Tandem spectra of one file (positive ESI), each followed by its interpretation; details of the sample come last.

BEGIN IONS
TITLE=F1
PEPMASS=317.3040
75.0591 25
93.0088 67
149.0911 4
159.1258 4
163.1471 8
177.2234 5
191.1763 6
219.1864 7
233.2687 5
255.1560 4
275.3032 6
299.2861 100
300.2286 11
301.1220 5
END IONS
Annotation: Best ion formula, uncertain: C19H41O3+. Some main peaks are unassigned, so the spectrum may be mixed. RT = 28.8 min

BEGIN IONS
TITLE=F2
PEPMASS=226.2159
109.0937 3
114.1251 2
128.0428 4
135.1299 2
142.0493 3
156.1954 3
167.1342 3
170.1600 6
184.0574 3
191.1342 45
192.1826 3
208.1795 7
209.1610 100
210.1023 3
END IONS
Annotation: Composition C14H28NO+; not identified further. This scan alone may not settle the call. Some main peaks are unassigned, so the spectrum may be mixed. RT = 30.7 min

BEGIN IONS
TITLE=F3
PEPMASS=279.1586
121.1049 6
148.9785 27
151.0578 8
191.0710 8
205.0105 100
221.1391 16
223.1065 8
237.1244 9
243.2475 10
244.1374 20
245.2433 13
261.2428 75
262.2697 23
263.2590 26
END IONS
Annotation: Composition C16H23O4+; not identified further. This scan alone may not settle the call. Some main peaks are unassigned, so the spectrum may be mixed. RT = 29.7 min

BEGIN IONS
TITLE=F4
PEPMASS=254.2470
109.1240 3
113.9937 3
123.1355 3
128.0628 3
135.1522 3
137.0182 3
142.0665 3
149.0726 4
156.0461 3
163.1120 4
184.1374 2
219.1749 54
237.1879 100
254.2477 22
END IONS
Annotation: Composition C16H32NO+; not identified further. This scan alone may not settle the call. Some main peaks are unassigned, so the spectrum may be mixed. RT = 29.6 min

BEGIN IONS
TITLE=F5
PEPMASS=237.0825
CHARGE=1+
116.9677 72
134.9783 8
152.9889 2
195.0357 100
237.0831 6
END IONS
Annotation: Probably not a sample metabolite as such: calcium adduct ion, CaC8H21O3S+. Estimated probability 0.93. RT = 30.3 min

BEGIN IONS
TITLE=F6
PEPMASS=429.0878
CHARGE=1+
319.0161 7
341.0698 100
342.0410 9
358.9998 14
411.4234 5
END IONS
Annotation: Reads as siloxane background ion. This scan alone may not settle the call. Estimated probability 0.93. RT = 28.9 min

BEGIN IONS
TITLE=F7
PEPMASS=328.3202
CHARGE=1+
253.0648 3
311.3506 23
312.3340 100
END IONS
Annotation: Composition C20H42NO2+; not identified further. Some main peaks are unassigned, so the spectrum may be mixed. RT = 28.1 min

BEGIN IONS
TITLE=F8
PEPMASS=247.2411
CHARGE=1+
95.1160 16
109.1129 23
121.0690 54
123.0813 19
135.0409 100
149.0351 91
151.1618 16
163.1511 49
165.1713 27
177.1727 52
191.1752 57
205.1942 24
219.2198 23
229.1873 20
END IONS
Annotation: Composition C18H31+; not identified further. This scan alone may not settle the call. Some main peaks are unassigned, so the spectrum may be mixed. RT = 29.9 min

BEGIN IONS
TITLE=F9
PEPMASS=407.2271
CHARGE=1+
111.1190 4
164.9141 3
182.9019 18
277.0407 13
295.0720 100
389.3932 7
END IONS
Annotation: Composition C20H39O4S2+; not identified further. This scan alone may not settle the call. Some main peaks are unassigned, so the spectrum may be mixed. RT = 30.1 min

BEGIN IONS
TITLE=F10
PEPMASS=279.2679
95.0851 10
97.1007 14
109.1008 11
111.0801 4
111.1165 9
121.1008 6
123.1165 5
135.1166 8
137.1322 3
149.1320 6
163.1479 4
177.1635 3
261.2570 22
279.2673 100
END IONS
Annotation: A weak lead: FA 19:1, C19H36O2, [M+H-H2O]+. Estimated probability 0.52. RT = 28.2 min.
Peak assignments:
  m/z 279.2673 C19H35O+ (precursor)
  m/z 261.2570 C19H33+
  m/z 177.1635 C13H21+
  m/z 163.1479 C12H19+
  m/z 149.1320 C11H17+
  m/z 137.1322 C10H17+
  m/z 135.1166 C10H15+
  m/z 123.1165 C9H15+
  m/z 121.1008 C9H13+
  m/z 111.1165 C8H15+
  m/z 111.0801 C7H11O+
  m/z 109.1008 C8H13+
  m/z 97.1007 C7H13+
  m/z 95.0851 C7H11+

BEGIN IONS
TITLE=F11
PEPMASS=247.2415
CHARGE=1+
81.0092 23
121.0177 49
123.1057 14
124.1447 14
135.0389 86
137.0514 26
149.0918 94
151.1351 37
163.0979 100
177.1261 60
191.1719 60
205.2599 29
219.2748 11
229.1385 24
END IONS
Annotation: Composition C18H31+; not identified further. This scan alone may not settle the call. Some main peaks are unassigned, so the spectrum may be mixed. RT = 28.7 min

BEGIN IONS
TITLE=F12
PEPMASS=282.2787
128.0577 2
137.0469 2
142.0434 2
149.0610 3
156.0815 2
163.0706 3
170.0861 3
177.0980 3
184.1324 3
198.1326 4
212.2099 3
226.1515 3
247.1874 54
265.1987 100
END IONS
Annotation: Best ion formula, uncertain: C18H36NO+. This scan alone may not settle the call. Some main peaks are unassigned, so the spectrum may be mixed. RT = 28.9 min

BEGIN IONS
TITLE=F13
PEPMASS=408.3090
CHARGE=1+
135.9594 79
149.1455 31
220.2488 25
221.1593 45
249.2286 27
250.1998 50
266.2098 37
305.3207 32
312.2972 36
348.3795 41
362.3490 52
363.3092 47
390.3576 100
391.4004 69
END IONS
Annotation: Best ion formula, uncertain: C24H42NO4+. Some main peaks are unassigned, so the spectrum may be mixed. RT = 28.1 min

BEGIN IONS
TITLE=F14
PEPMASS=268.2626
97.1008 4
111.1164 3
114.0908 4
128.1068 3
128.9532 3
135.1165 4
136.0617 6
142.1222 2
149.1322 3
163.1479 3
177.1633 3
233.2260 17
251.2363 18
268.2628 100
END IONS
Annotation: A weak lead: FA 17:1 amide, C17H33NO, [M+H]+. Estimated probability 0.57. RT = 30.2 min.
Peak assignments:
  m/z 268.2628 C17H34NO+ (precursor)
  m/z 251.2363 C17H31O+
  m/z 233.2260 C17H29+
  m/z 142.1222 C8H16NO+
  m/z 135.1165 C10H15+
  m/z 128.1068 C7H14NO+
  m/z 114.0908 C6H12NO+
  m/z 111.1164 C8H15+
  m/z 97.1008 C7H13+

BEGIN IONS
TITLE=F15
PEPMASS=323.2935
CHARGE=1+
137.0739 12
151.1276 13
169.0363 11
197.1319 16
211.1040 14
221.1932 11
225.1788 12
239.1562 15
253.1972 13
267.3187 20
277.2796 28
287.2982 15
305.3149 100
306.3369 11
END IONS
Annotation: Composition C21H39O2+; not identified further. This scan alone may not settle the call. Some main peaks are unassigned, so the spectrum may be mixed. RT = 28.6 min

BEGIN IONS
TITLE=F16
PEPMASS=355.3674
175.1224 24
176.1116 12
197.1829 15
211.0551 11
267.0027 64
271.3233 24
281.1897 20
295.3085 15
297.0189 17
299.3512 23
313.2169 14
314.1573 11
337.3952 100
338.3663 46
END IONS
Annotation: Reads as siloxane background ion. This scan alone may not settle the call. Estimated probability 0.93. RT = 30.2 min

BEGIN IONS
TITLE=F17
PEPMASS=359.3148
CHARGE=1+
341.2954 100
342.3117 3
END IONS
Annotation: Best ion formula, uncertain: C21H43O4+. This scan alone may not settle the call. Some main peaks are unassigned, so the spectrum may be mixed. RT = 30.7 min

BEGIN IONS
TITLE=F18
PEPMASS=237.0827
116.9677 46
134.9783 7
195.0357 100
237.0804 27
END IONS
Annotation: Probably not a sample metabolite as such: calcium adduct ion, CaC8H21O3S+. Estimated probability 0.93. RT = 29.1 min

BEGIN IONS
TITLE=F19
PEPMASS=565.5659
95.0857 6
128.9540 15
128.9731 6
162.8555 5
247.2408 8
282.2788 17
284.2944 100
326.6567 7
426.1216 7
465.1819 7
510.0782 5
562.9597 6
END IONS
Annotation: Best ion formula, uncertain: C36H73N2O2+. This scan alone may not settle the call. Estimated probability 0.65. RT = 29.4 min.
Peak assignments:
  m/z 284.2944 C18H38NO+
  m/z 282.2788 C18H36NO+
  m/z 247.2408 C18H31+
  m/z 95.0857 C7H11+

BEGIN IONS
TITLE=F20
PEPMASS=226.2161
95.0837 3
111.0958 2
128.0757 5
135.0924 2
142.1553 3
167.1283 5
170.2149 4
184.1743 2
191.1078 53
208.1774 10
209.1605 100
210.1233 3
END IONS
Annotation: Composition C14H28NO+; not identified further. This scan alone may not settle the call. Some main peaks are unassigned, so the spectrum may be mixed. RT = 29.2 min

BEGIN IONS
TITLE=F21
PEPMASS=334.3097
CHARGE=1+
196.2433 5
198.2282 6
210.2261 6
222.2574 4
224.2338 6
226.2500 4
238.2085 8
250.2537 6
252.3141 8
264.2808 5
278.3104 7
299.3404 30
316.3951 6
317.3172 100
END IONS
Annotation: Best ion formula, uncertain: C22H40NO+. Some main peaks are unassigned, so the spectrum may be mixed. RT = 29.0 min

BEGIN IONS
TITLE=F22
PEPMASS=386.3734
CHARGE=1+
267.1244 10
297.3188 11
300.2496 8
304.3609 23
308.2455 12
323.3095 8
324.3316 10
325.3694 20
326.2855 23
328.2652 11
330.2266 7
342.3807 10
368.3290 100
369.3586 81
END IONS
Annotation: Composition C22H48N3O2+; not identified further. This scan alone may not settle the call. RT = 28.2 min

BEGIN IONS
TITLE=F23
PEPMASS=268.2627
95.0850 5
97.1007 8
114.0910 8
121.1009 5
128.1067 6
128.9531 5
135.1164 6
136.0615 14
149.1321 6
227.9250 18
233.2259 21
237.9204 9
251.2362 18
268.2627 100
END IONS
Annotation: A weak lead: FA 17:1 amide, C17H33NO, [M+H]+. Estimated probability 0.74. RT = 29.1 min.
Peak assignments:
  m/z 268.2627 C17H34NO+ (precursor)
  m/z 251.2362 C17H31O+
  m/z 233.2259 C17H29+
  m/z 135.1164 C10H15+
  m/z 128.1067 C7H14NO+
  m/z 121.1009 C9H13+
  m/z 114.0910 C6H12NO+
  m/z 97.1007 C7H13+
  m/z 95.0850 C7H11+

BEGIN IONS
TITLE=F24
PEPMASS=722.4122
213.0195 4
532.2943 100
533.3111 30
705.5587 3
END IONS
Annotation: [M+Na]+ of C42H57N3O6; best candidate, uncertain: Antioxidant TH-1790, Cc1cc(C(C)(C)C)c(O)c(C)c1Cn1c(=O)n(Cc2c(C)cc(C(C)(C)C)c(O)c2C)c(=O)n(Cc2c(C)cc(C(C)(C)C)c(O)c2C)c1=O. This scan alone may not settle the call. Estimated probability 0.51. RT = 30.4 min.
Peak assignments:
  m/z 533.3111 C34H42N2NaO2+
Candidates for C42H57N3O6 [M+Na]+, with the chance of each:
  Antioxidant TH-1790, Cc1cc(C(C)(C)C)c(O)c(C)c1Cn1c(=O)n(Cc2c(C)cc(C(C)(C)C)c(O)c2C)c(=O)n(Cc2c(C)cc(C(C)(C)C)c(O)c2C)c1=O (0.51)
  CCc1cc(Cn2c(=O)n(Cc3cc(CC)c(O)c(C(C)(C)C)c3)c(=O)n(Cc3cc(CC)c(O)c(C(C)(C)C)c3)c2=O)cc(C(C)(C)C)c1O (0.03)
  CC(C)c1cc(Cn2c(=O)n(Cc3cc(C(C)C)c(O)c(C(C)C)c3)c(=O)n(Cc3cc(C(C)C)c(O)c(C(C)C)c3)c2=O)cc(C(C)C)c1O (0.03)
  other (0.43)

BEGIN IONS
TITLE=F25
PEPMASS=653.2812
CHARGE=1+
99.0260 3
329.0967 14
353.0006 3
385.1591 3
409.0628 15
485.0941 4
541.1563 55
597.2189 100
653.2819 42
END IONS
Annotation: Ranked ion formulas (unconfirmed): C36H42N2NaO8+ 0.20. Losses from the precursor: C4H8 to 597.2189. RT = 28.2 min

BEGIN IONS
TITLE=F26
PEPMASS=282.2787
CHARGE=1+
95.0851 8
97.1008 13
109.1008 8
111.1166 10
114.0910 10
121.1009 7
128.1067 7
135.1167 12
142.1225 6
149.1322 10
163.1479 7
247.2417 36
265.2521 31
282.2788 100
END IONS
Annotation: A weak lead: FA 18:1 amide, C18H35NO, [M+H]+. Estimated probability 0.61. RT = 30.0 min.
Peak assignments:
  m/z 282.2788 C18H36NO+ (precursor)
  m/z 265.2521 C18H33O+
  m/z 247.2417 C18H31+
  m/z 149.1322 C11H17+
  m/z 142.1225 C8H16NO+
  m/z 135.1167 C10H15+
  m/z 128.1067 C7H14NO+
  m/z 121.1009 C9H13+
  m/z 114.0910 C6H12NO+
  m/z 111.1166 C8H15+
  m/z 109.1008 C8H13+
  m/z 97.1008 C7H13+
  m/z 95.0851 C7H11+

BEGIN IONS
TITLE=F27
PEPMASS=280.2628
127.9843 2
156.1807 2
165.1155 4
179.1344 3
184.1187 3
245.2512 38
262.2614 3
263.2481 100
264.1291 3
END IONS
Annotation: Composition C18H34NO+; not identified further. This scan alone may not settle the call. Some main peaks are unassigned, so the spectrum may be mixed. RT = 29.3 min

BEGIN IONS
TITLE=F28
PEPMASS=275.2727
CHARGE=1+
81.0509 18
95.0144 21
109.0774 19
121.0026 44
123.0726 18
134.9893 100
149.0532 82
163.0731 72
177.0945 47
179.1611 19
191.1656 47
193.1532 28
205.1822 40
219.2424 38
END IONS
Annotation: Composition C20H35+; not identified further. This scan alone may not settle the call. Some main peaks are unassigned, so the spectrum may be mixed. RT = 30.3 min

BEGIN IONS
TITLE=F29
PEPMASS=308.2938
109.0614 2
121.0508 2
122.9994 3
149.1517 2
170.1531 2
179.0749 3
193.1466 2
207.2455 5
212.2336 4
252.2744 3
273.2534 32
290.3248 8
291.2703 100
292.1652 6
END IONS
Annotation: Composition C20H38NO+; not identified further. This scan alone may not settle the call. RT = 29.1 min

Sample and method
Organism: Homo sapiens
MS platform: LTQ Orbitrap Velos
Preparation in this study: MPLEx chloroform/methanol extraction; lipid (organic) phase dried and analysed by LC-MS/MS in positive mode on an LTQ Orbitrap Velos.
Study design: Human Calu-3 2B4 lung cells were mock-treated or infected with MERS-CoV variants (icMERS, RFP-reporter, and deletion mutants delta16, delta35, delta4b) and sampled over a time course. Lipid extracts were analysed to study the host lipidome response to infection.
Method: lipidomics, positive mode
Treatment: MERS-CoV delta16 mutant infection
Time: 3 hours
Material: Calu-3 2B4 cells
Study: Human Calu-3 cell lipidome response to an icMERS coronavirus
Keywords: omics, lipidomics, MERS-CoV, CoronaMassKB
